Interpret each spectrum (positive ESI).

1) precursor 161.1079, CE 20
116.0710:2
126.8989:1
144.0813:8 "C10H10N+ loss of NH3"
161.1077:100 "precursor"
Call: Ion C10H13N2+, likely [M+H]+ of C10H12N2; structure open. Confidence 0.90.
Ranked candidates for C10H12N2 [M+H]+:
  Tryptamine, NCCc1c[nH]c2ccccc12 (0.07)
  Anatabine, C1=CCC(c2cccnc2)NC1 (0.05)
  (2-methyl-3H-indol-5-yl)methanamine, CC1=Nc2ccc(CN)cc2C1 (0.03)
  other (0.85)

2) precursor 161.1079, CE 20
93.9480:2
95.0203:2
133.0764:3 "C8H9N2+ loss of C2H4"
144.0810:8 "C10H10N+ loss of NH3"
155.8141:2
161.1076:100 "precursor"
Call: Ion C10H13N2+, likely [M+H]+ of C10H12N2; structure open. A better scan would help confirm this. Confidence 0.82.
Ranked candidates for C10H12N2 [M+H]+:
  Tryptamine, NCCc1c[nH]c2ccccc12 (0.11)
  Anatabine, C1=CCC(c2cccnc2)NC1 (0.06)
  NC1c2cnccc2CC12CC2 (0.04)
  other (0.79)

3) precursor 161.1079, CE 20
56.9319:2
92.9329:3
133.0765:3 "C8H9N2+ loss of C2H4"
144.0528:2
144.0810:7 "C10H10N+ loss of NH3"
154.9698:2
161.1076:100 "precursor"
Call: Ion C10H13N2+, likely [M+H]+ of C10H12N2; structure open. A better scan would help confirm this. Confidence 0.83.

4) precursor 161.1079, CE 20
55.0272:2
69.9350:2
72.0810:2 "C4H10N+ loss of C6H3N"
134.0968:2 "C9H12N+ loss of HCN"
144.0811:8 "C10H10N+ loss of NH3"
161.1077:100 "precursor"
Call: Ion C10H13N2+, likely [M+H]+ of C10H12N2; structure open. A better scan would help confirm this. Confidence 0.81.
Ranked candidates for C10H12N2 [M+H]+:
  Anatabine, C1=CCC(c2cccnc2)NC1 (0.11)
  Tryptamine, NCCc1c[nH]c2ccccc12 (0.08)
  other (0.81)

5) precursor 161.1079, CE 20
44.0497:2 "C2H6N+ loss of C8H7N"
113.0713:2
144.0811:7 "C10H10N+ loss of NH3"
153.8044:3
161.1077:100 "precursor"
Call: Ion C10H13N2+, likely [M+H]+ of C10H12N2; structure open. Confidence 0.88.
Ranked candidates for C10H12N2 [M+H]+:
  Tryptamine, NCCc1c[nH]c2ccccc12 (0.14)
  Anatabine, C1=CCC(c2cccnc2)NC1 (0.09)
  (2-methyl-3H-indol-5-yl)methanamine, CC1=Nc2ccc(CN)cc2C1 (0.04)
  other (0.73)

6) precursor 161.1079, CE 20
115.9623:2
118.8765:2
134.0967:2 "C9H12N+ loss of HCN"
144.0811:9 "C10H10N+ loss of NH3"
153.9176:2
161.1076:100 "precursor"
Call: Ion C10H13N2+, likely [M+H]+ of C10H12N2; structure open. A better scan would help confirm this. Confidence 0.81.
Ranked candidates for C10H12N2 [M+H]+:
  Anatabine, C1=CCC(c2cccnc2)NC1 (0.17)
  Tryptamine, NCCc1c[nH]c2ccccc12 (0.10)
  other (0.73)

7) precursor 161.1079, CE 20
54.9303:3
134.0965:4 "C9H12N+ loss of HCN"
144.0811:10 "C10H10N+ loss of NH3"
154.1601:3
161.1077:100 "precursor"
Call: Ion C10H13N2+, likely [M+H]+ of C10H12N2; structure open. Confidence 0.86.
Ranked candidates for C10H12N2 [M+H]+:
  Anatabine, C1=CCC(c2cccnc2)NC1 (0.21)
  Tryptamine, NCCc1c[nH]c2ccccc12 (0.12)
  other (0.67)

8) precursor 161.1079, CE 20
88.0450:2
144.0812:7 "C10H10N+ loss of NH3"
161.1077:100 "precursor"
Call: Ion C10H13N2+, likely [M+H]+ of C10H12N2; structure open. Confidence 0.89.

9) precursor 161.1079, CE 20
47.0675:2
94.0291:2
133.0767:3 "C8H9N2+ loss of C2H4"
144.0811:10 "C10H10N+ loss of NH3"
161.1077:100 "precursor"
Call: Ion C10H13N2+, likely [M+H]+ of C10H12N2; structure open. Confidence 0.89.
Ranked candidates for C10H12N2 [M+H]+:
  Tryptamine, NCCc1c[nH]c2ccccc12 (0.18)
  Anatabine, C1=CCC(c2cccnc2)NC1 (0.06)
  (2-methyl-3H-indol-5-yl)methanamine, CC1=Nc2ccc(CN)cc2C1 (0.06)
  NC1c2cnccc2CC12CC2 (0.03)
  other (0.67)

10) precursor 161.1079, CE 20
74.0186:2
116.0714:2
133.0767:3 "C8H9N2+ loss of C2H4"
144.0811:8 "C10H10N+ loss of NH3"
161.1076:100 "precursor"
Call: Ion C10H13N2+, likely [M+H]+ of C10H12N2; structure open. Confidence 0.88.
Ranked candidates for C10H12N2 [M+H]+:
  Tryptamine, NCCc1c[nH]c2ccccc12 (0.14)
  Anatabine, C1=CCC(c2cccnc2)NC1 (0.08)
  NC1c2cnccc2CC12CC2 (0.05)
  other (0.73)

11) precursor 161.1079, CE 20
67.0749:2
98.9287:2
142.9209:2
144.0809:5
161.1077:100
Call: Ion formula probably C10H13N2+. A better scan would help confirm this.

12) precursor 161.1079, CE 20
72.0809:2 "C4H10N+ loss of C6H3N"
85.0284:1
116.0707:1
133.0765:2 "C8H9N2+ loss of C2H4"
134.0964:2 "C9H12N+ loss of HCN"
144.0813:7 "C10H10N+ loss of NH3"
161.1077:100 "precursor"
Call: Ion C10H13N2+, likely [M+H]+ of C10H12N2; structure open. Confidence 0.86.
Ranked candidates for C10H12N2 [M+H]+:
  Anatabine, C1=CCC(c2cccnc2)NC1 (0.18)
  Tryptamine, NCCc1c[nH]c2ccccc12 (0.15)
  NC1c2cnccc2CC12CC2 (0.10)
  2,3,3a,4,5,6-hexahydropyrrolo[2,3-e]indole, c1cc2c([nH]1)CCC1CCN=C21 (0.08)
  6,12-diazatricyclo[7.2.1.02,7]dodeca-2(7),3,5-triene, c1cnc2c(c1)C1CCC(C2)N1 (0.04)
  other (0.45)

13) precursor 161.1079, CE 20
77.0281:2
144.0813:10 "C10H10N+ loss of NH3"
161.1077:100 "precursor"
Call: Ion formula probably C10H13N2+. Confidence 0.55.
Ranked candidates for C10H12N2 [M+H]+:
  Tryptamine, NCCc1c[nH]c2ccccc12 (0.12)
  other (0.88)

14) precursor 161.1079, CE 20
54.9987:2
92.0736:2
144.0810:10 "C10H10N+ loss of NH3"
161.1076:100 "precursor"
Call: Ion C10H13N2+, likely [M+H]+ of C10H12N2; structure open. Confidence 0.89.

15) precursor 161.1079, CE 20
42.0395:2
56.0682:2
61.0622:2
133.0765:2 "C8H9N2+ loss of C2H4"
144.0811:6 "C10H10N+ loss of NH3"
161.1076:100 "precursor"
Call: Ion C10H13N2+, likely [M+H]+ of C10H12N2; structure open. A better scan would help confirm this. Confidence 0.82.

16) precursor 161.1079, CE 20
106.0161:1
134.0967:3 "C9H12N+ loss of HCN"
144.0811:9 "C10H10N+ loss of NH3"
161.1076:100 "precursor"
Call: Ion C10H13N2+, likely [M+H]+ of C10H12N2; structure open. A better scan would help confirm this. Confidence 0.71.

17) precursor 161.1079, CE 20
57.0624:2
144.0813:7 "C10H10N+ loss of NH3"
161.1076:100 "precursor"
Call: Ion C10H13N2+, likely [M+H]+ of C10H12N2; structure open. A better scan would help confirm this. Confidence 0.83.

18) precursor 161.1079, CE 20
113.0713:3
144.0813:12 "C10H10N+ loss of NH3"
154.1755:3
161.1077:100 "precursor"
Call: Ion C10H13N2+, likely [M+H]+ of C10H12N2; structure open. A better scan would help confirm this. Confidence 0.81.
Ranked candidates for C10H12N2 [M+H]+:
  Tryptamine, NCCc1c[nH]c2ccccc12 (0.11)
  Anatabine, C1=CCC(c2cccnc2)NC1 (0.07)
  (2-methyl-3H-indol-5-yl)methanamine, CC1=Nc2ccc(CN)cc2C1 (0.04)
  other (0.78)

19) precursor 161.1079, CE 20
51.9349:2
72.0809:2 "C4H10N+ loss of C6H3N"
86.0702:2
125.9116:2
144.0810:8 "C10H10N+ loss of NH3"
147.1790:2
161.1077:100 "precursor"
Call: Ion C10H13N2+, likely [M+H]+ of C10H12N2; structure open. A better scan would help confirm this. Confidence 0.83.
Ranked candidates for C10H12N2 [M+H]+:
  Anatabine, C1=CCC(c2cccnc2)NC1 (0.11)
  Tryptamine, NCCc1c[nH]c2ccccc12 (0.08)
  other (0.81)

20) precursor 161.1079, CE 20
71.9216:2
144.0814:6 "C10H10N+ loss of NH3"
161.1077:100 "precursor"
Call: Ion C10H13N2+, likely [M+H]+ of C10H12N2; structure open. A better scan would help confirm this. Confidence 0.83.

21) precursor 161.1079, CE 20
48.9285:1
54.9045:1
72.0809:2 "C4H10N+ loss of C6H3N"
79.0734:1
134.0963:2 "C9H12N+ loss of HCN"
144.0811:9 "C10H10N+ loss of NH3"
161.1076:100 "precursor"
Call: Ion C10H13N2+, likely [M+H]+ of C10H12N2; structure open. Confidence 0.87.
Ranked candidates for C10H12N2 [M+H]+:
  Anatabine, C1=CCC(c2cccnc2)NC1 (0.13)
  Tryptamine, NCCc1c[nH]c2ccccc12 (0.09)
  other (0.78)

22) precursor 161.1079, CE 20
49.0703:2
66.9384:2
133.0761:5 "C8H9N2+ loss of C2H4"
144.0814:6 "C10H10N+ loss of NH3"
161.1077:100 "precursor"
Call: Ion C10H13N2+, likely [M+H]+ of C10H12N2; structure open. Confidence 0.87.
Ranked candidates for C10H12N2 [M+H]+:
  Tryptamine, NCCc1c[nH]c2ccccc12 (0.14)
  NC1c2ccncc2CC12CC2 (0.10)
  NC1c2cnccc2CC12CC2 (0.07)
  Anatabine, C1=CCC(c2cccnc2)NC1 (0.06)
  6,12-diazatricyclo[7.2.1.02,7]dodeca-2(7),3,5-triene, c1cnc2c(c1)C1CCC(C2)N1 (0.05)
  other (0.58)

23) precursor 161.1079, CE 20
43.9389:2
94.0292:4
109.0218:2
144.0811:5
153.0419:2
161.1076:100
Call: Ion formula probably C10H13N2+. A better scan would help confirm this.

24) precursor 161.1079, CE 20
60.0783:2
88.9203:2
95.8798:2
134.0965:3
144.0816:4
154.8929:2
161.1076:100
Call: Ion formula probably C10H13N2+. A better scan would help confirm this.

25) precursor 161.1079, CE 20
118.9568:2
144.0811:7 "C10H10N+ loss of NH3"
161.1076:100 "precursor"
Call: Ion C10H13N2+, likely [M+H]+ of C10H12N2; structure open. A better scan would help confirm this. Confidence 0.81.

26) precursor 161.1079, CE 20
72.0809:3 "C4H10N+ loss of C6H3N"
116.0709:2
120.0063:1
137.9381:1
144.0810:8 "C10H10N+ loss of NH3"
153.8046:1
153.8600:1
153.8927:1
161.1077:100 "precursor"
Call: Ion C10H13N2+, likely [M+H]+ of C10H12N2; structure open. Confidence 0.79.

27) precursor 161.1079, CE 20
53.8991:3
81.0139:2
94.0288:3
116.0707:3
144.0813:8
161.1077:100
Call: Ion C10H13N2+, likely [M+H]+ of C10H12N2; structure open.

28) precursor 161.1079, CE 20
44.9687:2
48.0621:2
61.8874:2
72.0808:2 "C4H10N+ loss of C6H3N"
144.0811:7 "C10H10N+ loss of NH3"
161.1077:100 "precursor"
Call: Ion C10H13N2+, likely [M+H]+ of C10H12N2; structure open. A better scan would help confirm this. Confidence 0.83.
Ranked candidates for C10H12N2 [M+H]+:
  Anatabine, C1=CCC(c2cccnc2)NC1 (0.11)
  Tryptamine, NCCc1c[nH]c2ccccc12 (0.08)
  other (0.81)

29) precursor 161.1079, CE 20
59.9712:1
72.0809:2 "C4H10N+ loss of C6H3N"
89.0593:1
99.8876:1
133.0763:2 "C8H9N2+ loss of C2H4"
134.0966:2 "C9H12N+ loss of HCN"
144.0810:8 "C10H10N+ loss of NH3"
161.1077:100 "precursor"
Call: Ion C10H13N2+, likely [M+H]+ of C10H12N2; structure open. Confidence 0.83.
Ranked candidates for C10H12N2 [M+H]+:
  Anatabine, C1=CCC(c2cccnc2)NC1 (0.17)
  Tryptamine, NCCc1c[nH]c2ccccc12 (0.15)
  NC1c2cnccc2CC12CC2 (0.10)
  2,3,3a,4,5,6-hexahydropyrrolo[2,3-e]indole, c1cc2c([nH]1)CCC1CCN=C21 (0.08)
  6,12-diazatricyclo[7.2.1.02,7]dodeca-2(7),3,5-triene, c1cnc2c(c1)C1CCC(C2)N1 (0.04)
  other (0.46)

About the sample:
Species: Bacteroides uniformis
Acquired on: Thermo Orbitrap Exploris 480
This injection: strain: strain A1; material: culture supernatant; medium: tryptic soy broth; chromatography: Reversed phase; CORTECS UPLC T3 (50 x 2.1mm, 1.6um); sample source: Human gut bacteria; condition: MECFS
Title: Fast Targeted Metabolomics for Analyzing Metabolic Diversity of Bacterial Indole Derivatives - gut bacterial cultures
